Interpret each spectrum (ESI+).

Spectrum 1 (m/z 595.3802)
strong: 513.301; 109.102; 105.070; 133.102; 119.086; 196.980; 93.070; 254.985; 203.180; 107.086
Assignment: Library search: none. Ranked ion formulas (unconfirmed): C28H55N2O11+, score 0.09. Fragments with one fitting formula: 133.102 C10H13+, 119.086 C9H11+, 109.102 C8H13+, 107.086 C8H11+, 105.070 C8H9+, 93.070 C7H9+. Retention time: 929 s.

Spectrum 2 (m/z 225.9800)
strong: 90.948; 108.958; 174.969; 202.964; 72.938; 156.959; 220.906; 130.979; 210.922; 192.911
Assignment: Reads as inorganic or metal-containing ion. Estimated probability 0.65. Retention time: 951 s.

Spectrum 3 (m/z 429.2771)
strong: 429.278 [C28H38NaO2+ precursor]; 95.086 [C7H11+]; 109.101 [C8H13+]; 81.070 [C6H9+]; 107.086 [C8H11+]; 149.133 [C11H17+]; 121.101 [C9H13+]; 123.117 [C9H15+]; 135.117 [C10H15+]; 93.070 [C7H9+]
Assignment: Tentative composition C28H38NaO2+. Another ion of the same compound would help confirm this. Estimated probability 0.79. Retention time: 836 s.

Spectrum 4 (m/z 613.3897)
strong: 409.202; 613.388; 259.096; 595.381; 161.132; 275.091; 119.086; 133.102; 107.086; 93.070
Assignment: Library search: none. Ranked ion formulas (unconfirmed): C40H53O5+, score 0.89. The first would be C40H52O5 as [M+H]+. Under C40H53O5+: fragments: 595.381 C40H51O4+, 409.202 C25H29O5+, 275.091 C15H15O5+, 259.096 C15H15O4+, 161.132 C12H17+, 133.102 C10H13+, 119.086 C9H11+, 107.086 C8H11+, 93.070 C7H9+. Mass differences fit H2O to 595.381. Retention time: 860 s.

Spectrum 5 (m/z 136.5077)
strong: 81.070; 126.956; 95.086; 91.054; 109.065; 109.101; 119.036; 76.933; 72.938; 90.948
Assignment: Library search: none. No confident formula. Retention time: 939 s.

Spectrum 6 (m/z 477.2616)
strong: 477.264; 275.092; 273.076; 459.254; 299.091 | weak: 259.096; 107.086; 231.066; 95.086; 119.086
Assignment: Tentative composition C23H42O8P+. Another ion of the same compound would help confirm this. Retention time: 840 s.

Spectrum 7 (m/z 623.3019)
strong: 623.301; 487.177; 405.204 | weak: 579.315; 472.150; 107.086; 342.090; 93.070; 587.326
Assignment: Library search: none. No confident formula. Mass differences fit HCl to 587.326, CO2 to 579.315. Fragments with one fitting formula: 107.086 C8H11+, 93.070 C7H9+. Retention time: 899 s.

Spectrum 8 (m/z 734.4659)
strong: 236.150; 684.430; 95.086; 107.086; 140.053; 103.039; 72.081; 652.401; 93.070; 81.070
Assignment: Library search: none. No confident formula. Fragments with one fitting formula: 107.086 C8H11+, 103.039 C4H7O3+, 95.086 C7H11+, 93.070 C7H9+, 81.070 C6H9+, 72.081 C4H10N+. Retention time: 868 s.

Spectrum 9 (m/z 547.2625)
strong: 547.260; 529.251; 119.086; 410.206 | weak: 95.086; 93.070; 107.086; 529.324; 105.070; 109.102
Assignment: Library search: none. Ranked ion formulas (unconfirmed): C26H40N2NaO9+, score 0.43. Mass differences fit H2O to 529.251. Fragments with one fitting formula: 119.086 C9H11+, 109.102 C8H13+, 107.086 C8H11+, 105.070 C8H9+, 95.086 C7H11+, 93.070 C7H9+. Retention time: 859 s.

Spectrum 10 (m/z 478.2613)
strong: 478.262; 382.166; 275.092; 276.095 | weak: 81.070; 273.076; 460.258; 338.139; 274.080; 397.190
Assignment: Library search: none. No confident formula. Fragments with one fitting formula: 81.070 C6H9+. Retention time: 843 s.

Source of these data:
Species named by the depositors: Solanum lycopersicum
Instrument: Q Exactive
Study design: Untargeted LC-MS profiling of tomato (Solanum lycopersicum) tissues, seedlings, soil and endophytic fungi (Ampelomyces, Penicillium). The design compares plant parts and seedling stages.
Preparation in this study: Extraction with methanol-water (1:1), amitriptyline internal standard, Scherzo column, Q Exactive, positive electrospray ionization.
Sample: method: Scherzo column, positive ESI, Q Exactive; extract: methanol-water (1:1); material: soil
Study: Tomato Endophyte Positive Mode
MassIVE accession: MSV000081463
